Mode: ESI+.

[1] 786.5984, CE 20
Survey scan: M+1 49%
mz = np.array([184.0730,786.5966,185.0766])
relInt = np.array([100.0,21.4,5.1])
Ion formula C44H85NO8P+; adduct and structure open. Class: Glycerophospholipids. This scan alone may not settle the call. It comes off at 4.6 min.
Peak formulas, by exact mass: m/z 786.5966 precursor; m/z 184.0730 C5H15NO4P+

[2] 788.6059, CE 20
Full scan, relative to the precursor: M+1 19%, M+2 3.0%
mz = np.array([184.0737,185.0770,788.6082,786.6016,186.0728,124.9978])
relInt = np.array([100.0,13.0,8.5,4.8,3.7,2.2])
Ion formula C44H85NO8P+; adduct and structure open. Class: Glycerophospholipids. The selected precursor is its M+2 isotope peak. It comes off at 4.6 min.

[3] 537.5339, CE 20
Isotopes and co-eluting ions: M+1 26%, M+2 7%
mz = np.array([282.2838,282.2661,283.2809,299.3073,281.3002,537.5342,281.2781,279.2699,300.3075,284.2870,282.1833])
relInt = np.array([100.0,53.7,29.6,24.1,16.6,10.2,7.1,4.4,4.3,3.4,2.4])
Tentative composition C34H69N2O2+. The call may need more than this one scan. Some main peaks are unassigned, so the spectrum may be mixed. It comes off at 4.7 min.

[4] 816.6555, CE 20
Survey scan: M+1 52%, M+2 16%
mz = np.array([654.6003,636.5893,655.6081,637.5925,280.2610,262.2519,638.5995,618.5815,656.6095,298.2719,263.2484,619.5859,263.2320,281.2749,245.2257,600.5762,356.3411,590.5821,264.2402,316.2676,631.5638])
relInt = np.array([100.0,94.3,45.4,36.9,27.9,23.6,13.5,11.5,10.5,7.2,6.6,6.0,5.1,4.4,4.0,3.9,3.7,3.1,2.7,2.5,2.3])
Tentatively the lipid HexCer 40:1;O4 (C46H89NO10, [M+H]+). It comes off at 4.8 min.
Peak formulas, by exact mass: m/z 654.6003 C40H80NO5+; m/z 638.5995 C44H78O2+•; m/z 636.5893 C40H78NO4+; m/z 618.5815 C40H76NO3+; m/z 262.2519 C18H32N+; m/z 245.2257 C18H29+

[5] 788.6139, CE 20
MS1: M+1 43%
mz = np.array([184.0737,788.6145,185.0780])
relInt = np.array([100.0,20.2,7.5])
Probably PC 36:1, C44H86NO8P, as [M+H]+. It comes off at 5.0 min.
Peak formulas, by exact mass: m/z 788.6145 precursor; m/z 184.0737 C5H15NO4P+

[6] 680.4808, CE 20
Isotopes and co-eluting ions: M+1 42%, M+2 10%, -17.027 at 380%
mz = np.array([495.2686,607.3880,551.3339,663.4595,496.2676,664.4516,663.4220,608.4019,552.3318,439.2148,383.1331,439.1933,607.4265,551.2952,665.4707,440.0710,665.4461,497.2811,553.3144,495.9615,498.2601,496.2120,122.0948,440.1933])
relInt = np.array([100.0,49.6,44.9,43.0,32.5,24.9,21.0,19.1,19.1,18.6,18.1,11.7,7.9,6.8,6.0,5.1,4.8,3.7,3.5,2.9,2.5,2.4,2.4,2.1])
Ion formula C42H67NO4P+; adduct and structure open. Another ion of the same compound would help confirm this. It comes off at 5.1 min.

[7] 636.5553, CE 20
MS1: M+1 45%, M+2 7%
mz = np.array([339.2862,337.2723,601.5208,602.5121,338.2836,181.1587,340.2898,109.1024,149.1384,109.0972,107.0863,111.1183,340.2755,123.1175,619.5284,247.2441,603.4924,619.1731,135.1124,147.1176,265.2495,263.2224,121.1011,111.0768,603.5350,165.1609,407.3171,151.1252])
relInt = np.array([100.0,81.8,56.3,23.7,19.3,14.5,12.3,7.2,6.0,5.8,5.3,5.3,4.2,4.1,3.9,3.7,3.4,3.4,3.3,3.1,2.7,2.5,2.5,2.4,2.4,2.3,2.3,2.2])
Ion formula C39H74NO5+; adduct and structure open. Class: Glycerolipids. It comes off at 5.2 min.
Peak formulas, by exact mass: m/z 602.5121 C38H68NO4+; m/z 601.5208 C39H69O4+; m/z 338.2836 C24H36N+; m/z 337.2723 C21H37O3+; m/z 181.1587 C12H21O+; m/z 123.1175 C9H15+; m/z 107.0863 C8H11+

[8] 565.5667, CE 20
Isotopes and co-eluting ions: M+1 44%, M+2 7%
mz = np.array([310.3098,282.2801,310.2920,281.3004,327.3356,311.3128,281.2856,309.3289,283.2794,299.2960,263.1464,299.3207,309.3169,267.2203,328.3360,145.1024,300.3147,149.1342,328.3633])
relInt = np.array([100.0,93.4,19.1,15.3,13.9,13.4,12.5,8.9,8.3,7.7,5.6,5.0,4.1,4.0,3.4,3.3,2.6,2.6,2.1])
[M+H]+ of C36H72N2O2; a weak lead is N-[2-(hexadecanoylamino)ethyl]octadecanamide, CCCCCCCCCCCCCCCCCC(=O)NCCNC(=O)CCCCCCCCCCCCCCC or something close to it. This scan alone may not settle the call. It comes off at 5.2 min.
Peak formulas, by exact mass: m/z 327.3356 C20H43N2O+; m/z 310.3098 C20H40NO+; m/z 309.3169 C21H41O+; m/z 299.2960 C19H39O2+; m/z 282.2801 C18H36NO+
Ranked candidates for C36H72N2O2 [M+H]+: N-[2-(hexadecanoylamino)ethyl]octadecanamide, CCCCCCCCCCCCCCCCCC(=O)NCCNC(=O)CCCCCCCCCCCCCCC, p=0.69; none of these, p=0.31

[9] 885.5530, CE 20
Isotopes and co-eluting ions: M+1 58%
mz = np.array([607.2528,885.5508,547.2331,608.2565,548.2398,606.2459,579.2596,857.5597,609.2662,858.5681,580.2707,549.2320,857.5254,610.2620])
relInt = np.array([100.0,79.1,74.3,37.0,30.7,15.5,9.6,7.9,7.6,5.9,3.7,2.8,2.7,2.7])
Likely formula C55H72N4O6 ([M+H]+, ion C55H73N4O6+). Class: Tetrapyrroles and derivatives. It comes off at 5.2 min.
Peak formulas, by exact mass: m/z 885.5508 precursor; m/z 857.5597 C54H73N4O5+; m/z 607.2528 C35H35N4O6+; m/z 606.2459 C35H34N4O6+•; m/z 579.2596 C34H35N4O5+; m/z 548.2398 C33H32N4O4+•; m/z 547.2331 C33H31N4O4+
Ranked candidates for C55H72N4O6 [M+H]+: C=CC1=C(C)C2=NC1=CC1=NC(=C(CC)C1=CO)C=c1[nH]c3c(c1C)C(=O)C(C(=O)OC)C=3C1=NC(=C2)C(C)C1CCC(=O)OCC=C(C)CCCC(C)CCCC(C)CCCC(C)C, p=0.30; C=CC1=C(C)C2=NC1=CC1=NC(=CC3=NC4=C(C5=NC(=C2)C(C)C5CCC(=O)OCC=C(C)CCCC(C)CCCC(C)CCCC(C)C)C(O)(C(=O)OC)C(=O)C4=C3C)C(CC)=C1C, p=0.07; C=CC1=C2C=C3N=C(C=c4[nH]c5c(c4C)C(=O)C(C(=O)OC)C=5C4=NC(=CC(=N2)C1=CO)C(C)C4CCC(=O)OCC=C(C)CCCC(C)CCCC(C)CCCC(C)C)C(CC)=C3C, p=0.04; none of these, p=0.59

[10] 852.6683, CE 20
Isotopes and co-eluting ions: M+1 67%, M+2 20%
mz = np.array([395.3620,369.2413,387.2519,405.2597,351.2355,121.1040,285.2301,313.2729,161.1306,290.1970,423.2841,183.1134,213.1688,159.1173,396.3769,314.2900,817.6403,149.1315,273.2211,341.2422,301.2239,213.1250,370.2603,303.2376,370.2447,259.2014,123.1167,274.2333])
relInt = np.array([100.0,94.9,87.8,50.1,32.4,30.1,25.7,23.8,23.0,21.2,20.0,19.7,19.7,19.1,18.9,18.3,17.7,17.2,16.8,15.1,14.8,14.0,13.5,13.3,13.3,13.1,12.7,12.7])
Low-mass fragments fit 159.1173 C12H15+, 123.1167 C9H15+. No formula scored well. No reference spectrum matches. It comes off at 5.4 min.

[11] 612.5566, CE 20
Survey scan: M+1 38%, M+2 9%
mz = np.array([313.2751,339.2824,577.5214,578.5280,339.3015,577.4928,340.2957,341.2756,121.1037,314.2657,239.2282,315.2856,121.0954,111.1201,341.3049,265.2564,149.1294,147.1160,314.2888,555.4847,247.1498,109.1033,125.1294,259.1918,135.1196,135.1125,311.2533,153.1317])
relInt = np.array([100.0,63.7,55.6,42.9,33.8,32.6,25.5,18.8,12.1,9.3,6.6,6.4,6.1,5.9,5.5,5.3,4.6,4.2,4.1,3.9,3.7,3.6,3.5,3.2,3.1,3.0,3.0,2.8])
Likely formula C37H70O5 ([M+NH4]+, ion C37H74NO5+). Class: Glycerolipids. This scan alone may not settle the call. It comes off at 5.4 min.
Peak formulas, by exact mass: m/z 577.5214 C37H69O4+; m/z 313.2751 C19H37O3+; m/z 147.1160 C11H15+

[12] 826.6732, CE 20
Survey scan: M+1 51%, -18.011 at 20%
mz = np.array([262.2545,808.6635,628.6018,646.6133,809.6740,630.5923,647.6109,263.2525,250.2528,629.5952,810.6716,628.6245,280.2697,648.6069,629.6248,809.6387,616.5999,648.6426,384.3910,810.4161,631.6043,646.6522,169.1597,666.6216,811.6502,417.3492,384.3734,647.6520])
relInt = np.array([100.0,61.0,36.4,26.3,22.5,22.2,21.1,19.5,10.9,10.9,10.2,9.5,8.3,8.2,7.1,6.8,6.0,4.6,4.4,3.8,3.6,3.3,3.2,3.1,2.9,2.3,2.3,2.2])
Ion formula C48H92NO9+; adduct and structure open. Class: Sphingolipids. It comes off at 5.5 min.
Peak formulas, by exact mass: m/z 809.6740 C48H91NO8+•; m/z 808.6635 C48H90NO8+; m/z 648.6426 C46H82N+; m/z 648.6069 C45H78NO+; m/z 647.6109 C46H79O+; m/z 646.6133 C42H80NO3+; m/z 630.5923 C42H78O3+•; m/z 629.6248 C43H81O2+; m/z 628.6245 C39H82NO4+; m/z 628.6018 C42H78NO2+; m/z 616.5999 C41H78NO2+; m/z 250.2528 C17H32N+

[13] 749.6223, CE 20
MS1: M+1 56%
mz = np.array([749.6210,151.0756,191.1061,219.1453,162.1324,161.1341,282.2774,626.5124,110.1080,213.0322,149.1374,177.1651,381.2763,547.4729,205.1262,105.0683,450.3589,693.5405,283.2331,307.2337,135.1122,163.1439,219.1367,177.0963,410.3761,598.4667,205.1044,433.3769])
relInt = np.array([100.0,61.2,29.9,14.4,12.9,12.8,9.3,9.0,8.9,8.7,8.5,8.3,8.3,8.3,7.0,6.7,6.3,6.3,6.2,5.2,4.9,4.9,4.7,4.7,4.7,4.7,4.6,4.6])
Tentative composition C53H81O2+. This scan alone may not settle the call. It comes off at 5.5 min.

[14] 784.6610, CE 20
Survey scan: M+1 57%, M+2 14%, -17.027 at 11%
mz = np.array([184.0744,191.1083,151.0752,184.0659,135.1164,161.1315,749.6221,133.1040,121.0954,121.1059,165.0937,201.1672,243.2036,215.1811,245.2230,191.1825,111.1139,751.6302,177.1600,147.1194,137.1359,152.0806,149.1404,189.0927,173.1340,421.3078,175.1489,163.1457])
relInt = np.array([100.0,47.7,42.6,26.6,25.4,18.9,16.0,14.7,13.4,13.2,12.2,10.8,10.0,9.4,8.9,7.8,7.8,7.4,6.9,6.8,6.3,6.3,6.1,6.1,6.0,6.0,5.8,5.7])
Low-mass fragments fit 149.1404 C5H17N4O+, 135.1164 C10H15+. No formula scored well. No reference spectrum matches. It comes off at 5.5 min.

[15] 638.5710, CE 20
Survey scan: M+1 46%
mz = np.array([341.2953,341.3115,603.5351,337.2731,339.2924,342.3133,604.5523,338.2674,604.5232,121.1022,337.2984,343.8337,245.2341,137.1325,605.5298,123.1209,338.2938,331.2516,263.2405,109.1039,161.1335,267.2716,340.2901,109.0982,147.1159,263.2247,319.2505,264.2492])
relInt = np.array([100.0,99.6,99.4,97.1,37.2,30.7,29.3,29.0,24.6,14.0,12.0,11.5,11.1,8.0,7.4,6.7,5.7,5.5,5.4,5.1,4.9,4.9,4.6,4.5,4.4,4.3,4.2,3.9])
Ion formula C39H76NO5+; adduct and structure open. Class: Glycerolipids. It comes off at 5.6 min.
Peak formulas, by exact mass: m/z 603.5351 C39H71O4+; m/z 339.2924 C24H37N+•; m/z 338.2674 C20H36NO3+; m/z 337.2731 C21H37O3+; m/z 161.1335 C12H17+; m/z 147.1159 C11H15+; m/z 137.1325 C10H17+

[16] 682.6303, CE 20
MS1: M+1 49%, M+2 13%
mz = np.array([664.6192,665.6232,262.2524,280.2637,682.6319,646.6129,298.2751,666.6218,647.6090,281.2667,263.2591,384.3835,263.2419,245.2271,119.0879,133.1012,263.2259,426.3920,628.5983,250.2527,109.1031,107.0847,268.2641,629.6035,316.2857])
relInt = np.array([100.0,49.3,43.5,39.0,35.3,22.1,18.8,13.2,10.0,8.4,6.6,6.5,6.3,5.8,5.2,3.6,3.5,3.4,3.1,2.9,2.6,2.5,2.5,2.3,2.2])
Ion formula C42H84NO5+; adduct and structure open. It comes off at 5.7 min.

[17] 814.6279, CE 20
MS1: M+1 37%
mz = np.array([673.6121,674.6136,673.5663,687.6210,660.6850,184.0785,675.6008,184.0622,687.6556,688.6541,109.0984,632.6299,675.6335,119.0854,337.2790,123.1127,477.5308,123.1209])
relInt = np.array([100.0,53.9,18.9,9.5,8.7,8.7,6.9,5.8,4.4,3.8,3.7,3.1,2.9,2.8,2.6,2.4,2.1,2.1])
Tentative composition C46H89NO8P+. Class: Glycerophospholipids. It comes off at 5.8 min.
Peak formulas, by exact mass: m/z 673.6121 C44H81O4+; m/z 673.5663 C43H78O3P+

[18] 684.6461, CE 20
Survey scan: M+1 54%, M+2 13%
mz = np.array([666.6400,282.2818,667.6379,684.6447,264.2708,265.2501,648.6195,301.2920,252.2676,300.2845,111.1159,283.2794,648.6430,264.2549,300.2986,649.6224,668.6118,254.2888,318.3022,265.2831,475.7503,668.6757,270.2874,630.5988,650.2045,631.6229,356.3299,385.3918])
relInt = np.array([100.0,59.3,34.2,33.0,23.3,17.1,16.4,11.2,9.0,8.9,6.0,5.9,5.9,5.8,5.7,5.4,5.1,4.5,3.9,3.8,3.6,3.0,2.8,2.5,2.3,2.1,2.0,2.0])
Ion formula C42H86NO5+; adduct and structure open. This scan alone may not settle the call. It comes off at 5.9 min.

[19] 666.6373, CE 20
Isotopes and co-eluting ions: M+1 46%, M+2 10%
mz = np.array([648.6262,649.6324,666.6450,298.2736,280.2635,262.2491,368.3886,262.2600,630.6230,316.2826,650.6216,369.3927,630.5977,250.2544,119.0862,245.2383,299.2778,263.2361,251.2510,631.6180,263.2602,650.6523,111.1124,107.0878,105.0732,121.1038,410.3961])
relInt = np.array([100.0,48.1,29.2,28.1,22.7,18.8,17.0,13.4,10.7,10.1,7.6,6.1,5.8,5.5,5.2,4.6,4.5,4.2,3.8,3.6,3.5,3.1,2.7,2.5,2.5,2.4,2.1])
Tentatively the lipid Cer 42:1;O3 (C42H83NO4, [M+H]+). It comes off at 5.9 min.
Peak formulas, by exact mass: m/z 666.6450 precursor; m/z 648.6262 C42H82NO3+; m/z 368.3886 C24H50NO+; m/z 298.2736 C18H36NO2+; m/z 280.2635 C18H34NO+; m/z 263.2361 C18H31O+; m/z 119.0862 C9H11+

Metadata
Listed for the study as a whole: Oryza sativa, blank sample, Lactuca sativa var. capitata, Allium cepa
Instrument: Waters Xevo G2 Q-Tof
This injection: growth med: soil (promix and vermiculite); organism: Benincasa hispida; cultivar: Naga tougan; tissue: leaf, stem
Study: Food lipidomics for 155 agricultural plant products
